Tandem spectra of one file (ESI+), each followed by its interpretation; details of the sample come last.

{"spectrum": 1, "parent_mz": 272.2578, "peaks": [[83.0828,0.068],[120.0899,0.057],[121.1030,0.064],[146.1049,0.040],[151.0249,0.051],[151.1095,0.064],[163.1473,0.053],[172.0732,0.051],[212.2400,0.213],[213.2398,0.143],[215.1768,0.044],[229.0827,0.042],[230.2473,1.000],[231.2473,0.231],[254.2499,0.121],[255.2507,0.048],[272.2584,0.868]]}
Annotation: Ion C16H34NO2+, likely [M+H]+ of C16H33NO2; structure open. A better scan would help confirm this. RT = 6.0 min.
Peaks:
272.2584 precursor
230.2473 C14H32NO+ (C2H2O lost)

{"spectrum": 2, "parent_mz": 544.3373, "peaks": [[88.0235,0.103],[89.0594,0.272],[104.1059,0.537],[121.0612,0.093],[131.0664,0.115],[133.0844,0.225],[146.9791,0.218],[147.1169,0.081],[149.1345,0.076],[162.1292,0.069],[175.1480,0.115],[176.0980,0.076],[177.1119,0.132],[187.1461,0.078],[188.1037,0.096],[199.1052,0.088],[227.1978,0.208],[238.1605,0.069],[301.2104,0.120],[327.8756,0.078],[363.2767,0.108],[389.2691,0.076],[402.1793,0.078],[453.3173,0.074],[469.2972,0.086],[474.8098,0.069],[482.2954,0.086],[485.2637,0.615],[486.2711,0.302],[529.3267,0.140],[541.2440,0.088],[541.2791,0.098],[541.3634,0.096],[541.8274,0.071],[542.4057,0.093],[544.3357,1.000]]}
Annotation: Ion formula C26H52NNaO7P+; adduct and structure open. RT = 6.0 min

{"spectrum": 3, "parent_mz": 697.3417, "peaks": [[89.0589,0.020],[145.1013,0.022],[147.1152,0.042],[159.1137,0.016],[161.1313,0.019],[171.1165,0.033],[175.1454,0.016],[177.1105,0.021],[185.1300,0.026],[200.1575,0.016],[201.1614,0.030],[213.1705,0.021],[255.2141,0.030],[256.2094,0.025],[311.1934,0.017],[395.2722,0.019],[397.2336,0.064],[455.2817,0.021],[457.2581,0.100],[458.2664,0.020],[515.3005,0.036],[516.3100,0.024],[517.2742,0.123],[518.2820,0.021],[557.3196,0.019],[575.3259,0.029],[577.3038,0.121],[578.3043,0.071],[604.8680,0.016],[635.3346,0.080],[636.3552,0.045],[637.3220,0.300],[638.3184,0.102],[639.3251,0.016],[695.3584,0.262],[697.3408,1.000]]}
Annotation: Mass differences fit C6H12O6 to 517.2742. By mass alone: 171.1165 C13H15+, 161.1313 C12H17+, 147.1152 C11H15+, 89.0589 C4H9O2+. RT = 6.0 min

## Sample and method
Sample origin: Homo sapiens
Acquired on: maXis
Study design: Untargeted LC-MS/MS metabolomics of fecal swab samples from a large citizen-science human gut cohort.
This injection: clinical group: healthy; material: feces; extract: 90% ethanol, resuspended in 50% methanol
Dataset: AmericanGut3K dataset
Keywords: Fecal
Accession: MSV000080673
